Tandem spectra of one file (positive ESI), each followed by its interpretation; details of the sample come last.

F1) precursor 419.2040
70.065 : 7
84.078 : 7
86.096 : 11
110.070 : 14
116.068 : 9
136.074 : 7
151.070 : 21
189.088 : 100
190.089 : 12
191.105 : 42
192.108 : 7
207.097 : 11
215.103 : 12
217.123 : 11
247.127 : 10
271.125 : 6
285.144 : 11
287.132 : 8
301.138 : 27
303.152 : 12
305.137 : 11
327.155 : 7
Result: By mass alone: 110.070 C5H8N3+, 86.096 C5H12N+, 70.065 C4H8N+. No formula scored well. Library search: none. RT 2.7 min.

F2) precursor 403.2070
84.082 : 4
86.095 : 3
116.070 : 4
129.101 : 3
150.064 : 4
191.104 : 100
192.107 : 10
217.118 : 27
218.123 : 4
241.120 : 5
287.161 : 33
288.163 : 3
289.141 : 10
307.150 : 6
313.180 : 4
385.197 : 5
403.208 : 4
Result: Likely formula C19H26N6O4 ([M+H]+, ion C19H27N6O4+). Confidence 0.76. RT 2.7 min.
Peak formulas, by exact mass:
- 116.070 C5H10NO2+
- 191.104 C8H11N6+
- 217.118 C10H13N6+ loss of C9H14O4
- 307.150 C13H19N6O3+ loss of C6H8O
- 385.197 C19H25N6O3+ loss of H2O
- 403.208 precursor

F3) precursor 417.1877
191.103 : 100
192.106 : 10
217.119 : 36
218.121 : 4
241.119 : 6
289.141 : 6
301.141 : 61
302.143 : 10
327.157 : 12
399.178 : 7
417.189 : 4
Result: No formula scored well. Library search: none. RT 2.7 min.

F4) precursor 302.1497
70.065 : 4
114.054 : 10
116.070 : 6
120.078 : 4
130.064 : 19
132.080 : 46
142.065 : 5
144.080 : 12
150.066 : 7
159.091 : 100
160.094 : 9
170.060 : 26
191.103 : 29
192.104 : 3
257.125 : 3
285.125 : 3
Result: Likely trp-pro, NC(Cc1c[nH]c2ccccc12)C(=O)N1CCCC1C(=O)O or a close isomer (C16H19N3O3, [M+H]+). Likely class: Carboxylic acids and derivatives. Confidence 0.82. RT 2.7 min.
Ranked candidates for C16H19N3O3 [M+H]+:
- trp-pro, NC(Cc1c[nH]c2ccccc12)C(=O)N1CCCC1C(=O)O: 0.82
- other: 0.18
Peak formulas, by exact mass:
- 70.065 C4H8N+
- 114.054 C5H8NO2+ loss of C11H12N2O
- 116.070 C5H10NO2+ loss of C11H10N2O
- 130.064 C9H8N+ loss of C7H12N2O3
- 132.080 C9H10N+ loss of C7H10N2O3
- 142.065 C10H8N+ loss of C6H12N2O3
- 144.080 C10H10N+ loss of C6H10N2O3
- 150.066 C7H8N3O+ loss of C9H12O2
- 159.091 C10H11N2+ loss of C6H9NO3
- 170.060 C11H8NO+ loss of C5H12N2O2

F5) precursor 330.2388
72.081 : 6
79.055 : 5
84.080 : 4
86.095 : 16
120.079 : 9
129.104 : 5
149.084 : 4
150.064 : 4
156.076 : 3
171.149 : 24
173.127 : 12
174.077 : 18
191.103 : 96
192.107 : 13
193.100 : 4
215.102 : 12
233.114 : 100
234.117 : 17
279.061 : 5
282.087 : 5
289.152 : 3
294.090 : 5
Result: Best ion formula, uncertain: C16H32N3O4+. This scan alone may not settle the call. RT 2.8 min.

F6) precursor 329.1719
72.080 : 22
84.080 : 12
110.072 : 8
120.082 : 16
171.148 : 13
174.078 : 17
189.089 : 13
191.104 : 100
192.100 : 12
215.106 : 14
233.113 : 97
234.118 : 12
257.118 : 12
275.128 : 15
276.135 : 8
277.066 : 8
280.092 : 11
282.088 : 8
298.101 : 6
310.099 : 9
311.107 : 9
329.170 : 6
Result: Best ion formula, uncertain: C16H21N6O2+. Confidence 0.69. RT 2.8 min.
Ranked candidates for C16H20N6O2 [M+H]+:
- CC(=O)Nc1nc(N2CCC2)c2ncn(C3C=CC(CO)C3)c2n1 (in silico): 0.09
- CC(=O)Nc1nc(NC2CC2)c2ncn(C3C=CC(CO)C3)c2n1 (in silico): 0.03
- CC(=O)OCC1C=CC(n2cnc3c(N4CCC4)nc(N)nc32)C1 (in silico): 0.03
- other: 0.85
Peak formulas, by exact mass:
- 72.080 C4H10N+
- 84.080 C5H10N+
- 174.078 C10H10N2O+•
- 189.089 C10H11N3O+•
- 191.104 C8H11N6+ loss of C8H10O2
- 192.100 C11H14NO2+ loss of C5H7N5
- 233.113 C10H13N6O+ loss of C6H8O
- 329.170 precursor

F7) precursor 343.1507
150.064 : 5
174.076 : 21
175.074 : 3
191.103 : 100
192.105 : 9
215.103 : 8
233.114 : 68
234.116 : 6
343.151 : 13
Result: Likely formula C16H18N6O3 ([M+H]+, ion C16H19N6O3+). Confidence 0.83. RT 2.8 min.
Ranked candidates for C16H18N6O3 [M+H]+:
- CC(=O)Nc1nc(NC2CC2)c2ncn(C3C=CC(C(=O)O)C3)c2n1 (in silico): 0.18
- other: 0.82
Peak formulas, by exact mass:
- 174.076 C8H8N5+ loss of C8H11NO3
- 191.103 C8H11N6+ loss of C8H8O3
- 215.103 C10H11N6+ loss of C6H8O3
- 233.114 C10H13N6O+ loss of C6H6O2
- 343.151 precursor

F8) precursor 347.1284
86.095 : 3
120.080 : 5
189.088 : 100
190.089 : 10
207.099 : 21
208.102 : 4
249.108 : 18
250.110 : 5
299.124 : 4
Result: No formula scored well. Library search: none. RT 2.8 min.

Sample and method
Sample origin: Homo sapiens
Acquired on: maXis
Study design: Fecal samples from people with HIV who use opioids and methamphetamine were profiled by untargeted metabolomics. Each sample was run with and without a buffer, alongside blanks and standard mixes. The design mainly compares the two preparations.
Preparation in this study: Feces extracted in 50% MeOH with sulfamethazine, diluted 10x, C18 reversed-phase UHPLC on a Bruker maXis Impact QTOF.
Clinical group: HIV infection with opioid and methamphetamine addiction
Method: C18 RP-UHPLC, Bruker maXis Impact
Material: feces
Treatment: no buffer
Extract: 50% methanol
Title: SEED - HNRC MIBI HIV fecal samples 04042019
